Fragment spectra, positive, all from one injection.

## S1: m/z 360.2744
ions = [(59.0370, 56), (74.0603, 1000, "C3H8NO+"), (173.1171, 51, "C9H17O3+"), (174.1488, 282, "C9H20NO2+"), (246.1699, 139, "C12H24NO4+"), (360.2747, 147, "C19H38NO5+ precursor")]
Call: Tentative composition C19H38NO5+. A better scan would help confirm this. Retention 233 s.

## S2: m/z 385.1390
ions = [(123.0438, 68, "C7H7O2+"), (138.0551, 69, "C7H8NO2+"), (147.0441, 79, "C9H7O2+"), (150.0549, 1000, "C8H8NO2+"), (151.0391, 70, "C8H7O3+"), (151.0628, 117, "C8H9NO2+•"), (152.0705, 86, "C8H10NO2+"), (192.0654, 456, "C10H10NO3+"), (193.0728, 120, "C10H11NO3+•"), (204.0652, 55, "C11H10NO3+"), (206.0811, 371, "C11H12NO3+"), (233.0928, 55, "C12H13N2O3+"), (257.0809, 84, "C15H13O4+"), (267.0655, 82, "C16H11O4+"), (284.0916, 174, "C16H14NO4+"), (313.0893, 116), (326.1023, 107, "C18H16NO5+ loss of C2H5NO"), (343.1288, 83, "C18H19N2O5+ loss of C2H2O")]
Call: [M+H]+ of C20H20N2O6; a weak lead is N-Acetyldopamine dimer-2, CC(=O)NC=Cc1ccc2c(c1)OC(c1ccc(O)c(O)c1)C(NC(C)=O)O2 or something close to it. Class: Benzodioxanes. Retention 228 s.
Structure candidates for C20H20N2O6 [M+H]+, most likely first: N-Acetyldopamine dimer-2, CC(=O)NC=Cc1ccc2c(c1)OC(c1ccc(O)c(O)c1)C(NC(C)=O)O2: 20%; CC(=O)NC=Cc1ccc2c(c1)OC(NC(C)=O)C(c1ccc(O)c(O)c1)O2: 20%; CC(=O)NC1Oc2ccc(C=C(N)C(C)=O)cc2OC1c1ccc(O)c(O)c1: 4%; not listed: 56%

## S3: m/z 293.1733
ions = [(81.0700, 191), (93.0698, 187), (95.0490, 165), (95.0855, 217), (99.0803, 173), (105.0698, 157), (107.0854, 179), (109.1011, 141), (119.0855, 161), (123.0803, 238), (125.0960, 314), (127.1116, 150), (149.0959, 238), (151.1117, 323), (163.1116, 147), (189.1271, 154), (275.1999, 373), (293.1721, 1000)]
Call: Low-mass fragments fit 163.1116 C11H15O+, 151.1117 C10H15O+, 149.0959 C10H13O+, 127.1116 C8H15O+, 125.0960 C8H13O+, 123.0803 C8H11O+, 119.0855 C9H11+, 109.1011 C8H13+, 107.0854 C8H11+, 105.0698 C8H9+, 99.0803 C6H11O+, 95.0855 C7H11+, 95.0490 C6H7O+, 93.0698 C7H9+, 81.0700 C6H9+. Retention 243 s.

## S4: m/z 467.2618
ions = [(59.0496, 51, "C3H7O+"), (80.0233, 57), (99.0440, 65, "C5H7O2+"), (121.0638, 44, "C8H9O+"), (123.0419, 81, "C5H8NaO2+"), (165.0903, 72, "C10H13O2+"), (211.0942, 113, "C9H16NaO4+"), (223.1307, 81, "C11H20NaO3+"), (225.1094, 70, "C10H18NaO4+"), (251.1241, 163), (265.1405, 180, "C13H22NaO4+"), (267.1201, 98, "C12H20NaO5+"), (309.1652, 68), (325.1614, 92, "C15H26NaO6+"), (351.1791, 235), (409.2183, 142, "C20H34NaO7+ loss of C3H6O"), (449.2505, 79, "C23H38NaO7+ loss of H2O"), (467.2598, 1000, "C23H40NaO8+ precursor")]
Call: Likely formula C23H40O8 ([M+Na]+, ion C23H40NaO8+). Retention 238 s.

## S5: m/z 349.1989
ions = [(93.0700, 15, "C7H9+"), (99.0441, 22, "C5H7O2+"), (105.0697, 18, "C8H9+"), (107.0853, 24, "C8H11+"), (109.0648, 20, "C7H9O+"), (121.1011, 16), (123.0437, 33, "C7H7O2+"), (123.0801, 19, "C8H11O+"), (135.0804, 20, "C9H11O+"), (149.0961, 22, "C10H13O+"), (151.0632, 39), (193.0731, 25), (251.1255, 150, "C12H20NaO4+ loss of C6H10O"), (268.0729, 23), (291.1576, 20, "C15H24NaO4+ loss of C3H6O"), (305.1717, 54, "C16H26NaO4+ loss of C2H4O"), (331.1877, 44, "C18H28NaO4+ loss of H2O"), (349.1986, 1000, "C18H30NaO5+ precursor")]
Call: Tentative composition C18H30NaO5+. Retention 244 s.

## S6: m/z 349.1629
ions = [(93.0700, 31, "C7H9+"), (99.0440, 45, "C5H7O2+"), (109.0645, 35, "C7H9O+"), (111.0802, 27, "C7H11O+"), (121.0648, 28, "C8H9O+"), (123.0439, 30, "C7H7O2+"), (123.0803, 35, "C8H11O+"), (135.0799, 30, "C9H11O+"), (137.0959, 30, "C9H13O+"), (151.0627, 65), (165.0905, 34, "C10H13O2+"), (193.0730, 31), (249.1458, 37, "C13H22NaO3+"), (251.1261, 39, "C12H20NaO4+ loss of C5H6O2"), (268.0729, 28), (305.1719, 244, "C16H26NaO4+ loss of CO2"), (331.1891, 63), (349.1611, 1000, "C17H26NaO6+ precursor")]
Call: Tentative composition C17H26NaO6+. Retention 239 s.

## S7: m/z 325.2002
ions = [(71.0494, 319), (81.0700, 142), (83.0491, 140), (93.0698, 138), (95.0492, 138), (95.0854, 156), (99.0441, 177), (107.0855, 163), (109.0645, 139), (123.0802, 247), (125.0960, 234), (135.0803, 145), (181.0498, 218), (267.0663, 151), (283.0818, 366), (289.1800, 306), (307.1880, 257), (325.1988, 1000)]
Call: Neutral losses: 2 H2O to 289.1800. Low-mass fragments fit 135.0803 C9H11O+, 125.0960 C8H13O+, 123.0802 C8H11O+, 109.0645 C7H9O+, 107.0855 C8H11+, 99.0441 C5H7O2+, 95.0854 C7H11+, 95.0492 C6H7O+, 93.0698 C7H9+, 83.0491 C5H7O+, 81.0700 C6H9+, 71.0494 C4H7O+. Retention 236 s.

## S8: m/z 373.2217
ions = [(55.0547, 438, "C4H7+"), (69.0702, 174, "C5H9+"), (79.0544, 165, "C6H7+"), (81.0699, 115, "C6H9+"), (83.0856, 1000, "C6H11+"), (93.0698, 183, "C7H9+"), (97.1011, 520, "C7H13+"), (107.0853, 294, "C8H11+"), (111.0803, 396, "C7H11O+"), (125.0960, 501, "C8H13O+"), (129.0907, 213, "C7H13O2+"), (157.0858, 109, "C8H13O3+"), (175.0967, 277, "C8H15O4+"), (189.1118, 252, "C9H17O4+"), (245.1370, 193), (261.1846, 176, "C17H25O2+"), (355.2626, 329), (373.2209, 253, "C19H33O7+ precursor")]
Call: Tentative composition C19H33O7+. A better scan would help confirm this. Retention 251 s.

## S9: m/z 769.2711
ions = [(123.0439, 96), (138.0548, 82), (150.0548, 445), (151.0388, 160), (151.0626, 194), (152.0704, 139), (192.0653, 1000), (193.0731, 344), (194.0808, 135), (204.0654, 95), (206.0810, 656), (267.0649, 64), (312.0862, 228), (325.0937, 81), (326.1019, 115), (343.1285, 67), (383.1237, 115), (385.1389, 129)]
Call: Low-mass fragments fit 152.0704 C8H10NO2+, 138.0548 C7H8NO2+, 123.0439 C7H7O2+. Retention 235 s.

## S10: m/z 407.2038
ions = [(167.0677, 61, "C7H12NaO3+"), (233.1151, 79, "C12H18NaO3+"), (251.1253, 1000, "C12H20NaO4+"), (265.1409, 73, "C13H22NaO4+"), (293.1358, 145, "C14H22NaO5+"), (389.1931, 65, "C20H30NaO6+ loss of H2O"), (407.2024, 948, "C20H32NaO7+ precursor")]
Call: Likely formula C20H32O7 ([M+Na]+, ion C20H32NaO7+). A better scan would help confirm this. Retention 234 s.

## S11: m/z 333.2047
ions = [(81.0700, 55, "C6H9+"), (93.0698, 59, "C7H9+"), (99.0440, 71, "C5H7O2+"), (101.0598, 63, "C5H9O2+"), (105.0697, 65, "C8H9+"), (107.0854, 76, "C8H11+"), (121.1009, 67), (123.0803, 82, "C8H11O+"), (135.0803, 120, "C9H11O+"), (145.1012, 66, "C11H13+"), (147.1168, 58, "C11H15+"), (149.0960, 63, "C10H13O+"), (171.1166, 80, "C13H15+"), (183.1015, 87, "C10H15O3+"), (189.1272, 174, "C13H17O+"), (275.1627, 57), (315.1951, 87, "C20H27O3+ loss of H2O"), (333.2043, 1000, "C20H29O4+ precursor")]
Call: Tentative composition C20H29O4+. A better scan would help confirm this. Retention 254 s.

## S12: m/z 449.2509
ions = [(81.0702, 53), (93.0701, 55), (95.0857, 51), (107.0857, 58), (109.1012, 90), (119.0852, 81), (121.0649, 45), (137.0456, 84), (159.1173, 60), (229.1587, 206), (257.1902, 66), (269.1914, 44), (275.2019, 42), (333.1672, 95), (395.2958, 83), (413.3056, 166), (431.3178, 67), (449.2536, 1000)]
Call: Low-mass fragments fit 159.1173 C12H15+, 137.0456 C5H5N4O+, 121.0649 C8H9O+, 119.0852 C9H11+, 109.1012 C8H13+, 107.0857 C8H11+, 95.0857 C7H11+, 93.0701 C7H9+, 81.0702 C6H9+. Retention 248 s.

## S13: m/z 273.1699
ions = [(55.0547, 168, "C4H7+"), (57.0339, 111, "C3H5O+"), (67.0545, 130, "C5H7+"), (79.0543, 101, "C6H7+"), (81.0700, 80, "C6H9+"), (83.0856, 214, "C6H11+"), (93.0698, 90, "C7H9+"), (97.1011, 811, "C7H13+"), (107.0854, 336, "C8H11+"), (125.0960, 1000, "C8H13O+"), (135.0803, 218, "C9H11O+"), (147.0439, 123, "C9H7O2+"), (153.0181, 186), (153.0909, 199, "C9H13O2+"), (171.1015, 151, "C9H15O3+"), (189.1119, 434, "C9H17O4+ loss of C5H8O"), (217.1433, 278, "C11H21O4+ loss of C3H4O"), (273.1664, 276, "C14H25O5+ precursor")]
Call: Likely formula C14H24O5 ([M+H]+, ion C14H25O5+). Retention 249 s.

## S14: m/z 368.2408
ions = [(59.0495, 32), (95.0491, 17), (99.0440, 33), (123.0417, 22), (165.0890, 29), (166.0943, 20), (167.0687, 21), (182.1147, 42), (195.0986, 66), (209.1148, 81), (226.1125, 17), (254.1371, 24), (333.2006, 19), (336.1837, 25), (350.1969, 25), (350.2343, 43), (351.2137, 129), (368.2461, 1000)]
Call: Neutral losses: NH3 to 351.2137. Low-mass fragments fit 99.0440 C5H7O2+, 95.0491 C6H7O+, 59.0495 C3H7O+. Retention 227 s.

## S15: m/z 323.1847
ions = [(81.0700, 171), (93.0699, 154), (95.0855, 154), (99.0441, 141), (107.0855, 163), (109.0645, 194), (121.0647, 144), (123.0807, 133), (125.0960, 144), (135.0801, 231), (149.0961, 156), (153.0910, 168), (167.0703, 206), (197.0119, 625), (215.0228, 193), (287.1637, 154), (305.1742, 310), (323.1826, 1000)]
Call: Neutral losses: H2O to 305.1742, 2 H2O to 287.1637. Low-mass fragments fit 149.0961 C10H13O+, 135.0801 C9H11O+, 125.0960 C8H13O+, 123.0807 C8H11O+, 121.0647 C8H9O+, 109.0645 C7H9O+, 107.0855 C8H11+, 99.0441 C5H7O2+, 95.0855 C7H11+, 93.0699 C7H9+, 81.0700 C6H9+. Retention 254 s.

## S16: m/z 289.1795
ions = [(81.0700, 129, "C6H9+"), (93.0698, 111, "C7H9+"), (95.0855, 105, "C7H11+"), (105.0698, 127, "C8H9+"), (107.0854, 122, "C8H11+"), (119.0856, 106, "C9H11+"), (121.0647, 140, "C8H9O+"), (131.0853, 129, "C10H11+"), (147.0802, 130, "C10H11O+"), (150.0549, 138), (151.0629, 644), (159.0800, 171, "C11H11O+"), (161.0961, 211, "C11H13O+"), (163.0758, 160, "C10H11O2+"), (192.0655, 200), (193.0731, 416), (271.1694, 262, "C18H23O2+ loss of H2O"), (289.1799, 1000, "C18H25O3+ precursor")]
Call: The ion is C18H25O3+. Retention 240 s.
Structure candidates for C18H26O4 [M+H-H2O]+, most likely first: CCC1C(=O)C=CC1C=CC(O)CC=CCCCCC(=O)O: 4%; CCC1C=CC(=O)C1C=CC(O)CC=CCCCCC(=O)O: 4%; not listed: 92%

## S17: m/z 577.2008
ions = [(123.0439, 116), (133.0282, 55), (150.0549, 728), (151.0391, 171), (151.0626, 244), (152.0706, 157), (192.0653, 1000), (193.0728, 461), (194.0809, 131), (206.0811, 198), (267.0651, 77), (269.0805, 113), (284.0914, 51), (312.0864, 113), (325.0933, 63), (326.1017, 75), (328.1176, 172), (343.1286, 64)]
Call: Low-mass fragments fit 152.0706 C8H10NO2+, 123.0439 C7H7O2+. Retention 226 s.

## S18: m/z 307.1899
ions = [(79.0544, 144, "C6H7+"), (93.0699, 164, "C7H9+"), (95.0854, 168, "C7H11+"), (107.0491, 206, "C7H7O+"), (107.0855, 147, "C8H11+"), (121.0648, 207, "C8H9O+"), (123.0804, 186, "C8H11O+"), (135.0805, 195, "C9H11O+"), (137.0960, 153, "C9H13O+"), (149.0961, 172, "C10H13O+"), (151.0751, 212, "C9H11O2+"), (163.0750, 253, "C10H11O2+"), (163.1118, 334, "C11H15O+"), (191.1061, 136, "C12H15O2+"), (219.1373, 152, "C14H19O2+ loss of C4H8O2"), (271.1701, 164, "C18H23O2+ loss of 2 H2O"), (289.1788, 686, "C18H25O3+ loss of H2O"), (307.1893, 1000, "C18H27O4+ precursor")]
Call: The ion is C18H27O4+. A better scan would help confirm this. Retention 241 s.

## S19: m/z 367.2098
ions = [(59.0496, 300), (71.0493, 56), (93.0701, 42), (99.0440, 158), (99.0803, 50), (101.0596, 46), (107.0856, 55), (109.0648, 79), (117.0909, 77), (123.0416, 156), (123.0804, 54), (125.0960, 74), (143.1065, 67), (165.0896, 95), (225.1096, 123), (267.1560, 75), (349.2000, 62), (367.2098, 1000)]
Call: Neutral losses: H2O to 349.2000. Low-mass fragments fit 143.1065 C8H15O2+, 125.0960 C8H13O+, 123.0804 C8H11O+, 117.0909 C6H13O2+, 109.0648 C7H9O+, 107.0856 C8H11+, 101.0596 C5H9O2+, 99.0803 C6H11O+, 99.0440 C5H7O2+, 93.0701 C7H9+, 71.0493 C4H7O+, 59.0496 C3H7O+. Retention 232 s.

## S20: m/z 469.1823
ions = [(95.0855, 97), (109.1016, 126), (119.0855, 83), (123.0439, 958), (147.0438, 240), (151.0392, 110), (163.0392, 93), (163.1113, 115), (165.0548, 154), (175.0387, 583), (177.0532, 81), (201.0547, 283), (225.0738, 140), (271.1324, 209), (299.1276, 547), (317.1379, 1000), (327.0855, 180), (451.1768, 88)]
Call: Low-mass fragments fit 163.1113 C11H15O+, 123.0439 C7H7O2+, 119.0855 C9H11+, 109.1016 C8H13+, 95.0855 C7H11+. Tentative formulas, best first: C21H29N2O10+ (score 0.26, explains 90%); C24H30NaO8+ (score 0.08, explains 91%). Retention 243 s.

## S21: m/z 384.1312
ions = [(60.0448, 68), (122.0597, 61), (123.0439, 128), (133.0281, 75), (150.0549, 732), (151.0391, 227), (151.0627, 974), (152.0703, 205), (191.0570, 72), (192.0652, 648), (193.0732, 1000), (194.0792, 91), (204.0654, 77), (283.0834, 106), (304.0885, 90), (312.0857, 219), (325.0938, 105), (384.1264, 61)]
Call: Low-mass fragments fit 152.0703 C8H10NO2+, 123.0439 C7H7O2+, 122.0597 C7H8NO+, 60.0448 C2H6NO+. Retention 252 s.

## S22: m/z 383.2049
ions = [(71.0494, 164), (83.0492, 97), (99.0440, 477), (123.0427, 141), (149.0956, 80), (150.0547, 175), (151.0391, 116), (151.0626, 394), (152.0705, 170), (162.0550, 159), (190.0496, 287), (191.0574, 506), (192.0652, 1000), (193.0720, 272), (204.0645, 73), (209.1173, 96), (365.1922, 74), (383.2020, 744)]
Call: Low-mass fragments fit 152.0705 C8H10NO2+, 149.0956 C10H13O+, 99.0440 C5H7O2+, 83.0492 C5H7O+, 71.0494 C4H7O+. Retention 247 s.

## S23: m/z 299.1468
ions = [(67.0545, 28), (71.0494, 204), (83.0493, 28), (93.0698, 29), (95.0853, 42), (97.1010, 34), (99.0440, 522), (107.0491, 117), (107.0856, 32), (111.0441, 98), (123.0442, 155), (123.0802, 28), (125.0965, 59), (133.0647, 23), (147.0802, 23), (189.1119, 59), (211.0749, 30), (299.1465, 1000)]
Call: Low-mass fragments fit 125.0965 C8H13O+, 123.0802 C8H11O+, 107.0856 C8H11+, 107.0491 C7H7O+, 99.0440 C5H7O2+, 97.1010 C7H13+, 95.0853 C7H11+, 93.0698 C7H9+, 83.0493 C5H7O+, 71.0494 C4H7O+, 67.0545 C5H7+. Tentative formulas, best first: C13H24NaO6+ (score 0.08, explains 96%). Retention 231 s.

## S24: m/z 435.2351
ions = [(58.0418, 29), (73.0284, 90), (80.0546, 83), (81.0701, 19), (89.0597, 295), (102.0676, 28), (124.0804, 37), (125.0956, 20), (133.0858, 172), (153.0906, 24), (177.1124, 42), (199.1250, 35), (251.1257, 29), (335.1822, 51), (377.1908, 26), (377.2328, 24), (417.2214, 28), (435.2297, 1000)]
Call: Tentative formulas, best first: C22H36NaO7+ (score 0.75, explains 69%). If right, neutral C22H36O7, [M+Na]+. Assuming C22H36NaO7+: fragments: 377.2328 C22H33O5+, 335.1822 C17H28NaO5+, 251.1257 C12H20NaO4+, 177.1124 C8H17O4+, 153.0906 C9H13O2+, 133.0858 C6H13O3+, 125.0956 C8H13O+, 89.0597 C4H9O2+, 81.0701 C6H9+, 73.0284 C3H5O2+. Retention 227 s.

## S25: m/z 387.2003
ions = [(69.0702, 463, "C5H9+"), (83.0856, 984, "C6H11+"), (97.1010, 382, "C7H13+"), (111.0804, 400, "C7H11O+"), (123.0440, 298, "C7H7O2+"), (125.0960, 491, "C8H13O+"), (143.0703, 691, "C7H11O3+"), (150.0548, 1000), (151.0631, 426), (152.0705, 627), (175.0964, 497, "C8H15O4+"), (189.1118, 323, "C9H17O4+"), (192.0652, 788), (193.0729, 616), (194.0813, 456), (269.0802, 470), (328.1175, 429), (387.2027, 363, "C19H31O8+ precursor")]
Call: Likely formula C19H30O8 ([M+H]+, ion C19H31O8+). A better scan would help confirm this. Retention 247 s.

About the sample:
Source given for the study: environmental samples
Instrument: Q Exactive
Study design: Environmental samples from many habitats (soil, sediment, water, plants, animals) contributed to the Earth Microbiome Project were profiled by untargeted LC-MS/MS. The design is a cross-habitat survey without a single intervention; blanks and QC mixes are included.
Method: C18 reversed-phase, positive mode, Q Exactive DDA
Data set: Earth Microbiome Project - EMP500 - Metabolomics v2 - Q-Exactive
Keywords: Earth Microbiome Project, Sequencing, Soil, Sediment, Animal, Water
